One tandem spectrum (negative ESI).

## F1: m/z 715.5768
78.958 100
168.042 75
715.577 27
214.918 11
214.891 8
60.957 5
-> The ion is C40H80N2O6P-. RT = 10.5 min

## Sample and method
Species: Mus musculus
Acquired on: Thermo Q Exactive HF-X Orbitrap
Genotype: wild type
Strain: C57BL/6J
Method: reversed phase C18 lipidomics, positive/negative switching
Extract: water/methanol/MTBE liquid-liquid partition
Material: liver
Run details: experimental factor(s): p53 +/+
Data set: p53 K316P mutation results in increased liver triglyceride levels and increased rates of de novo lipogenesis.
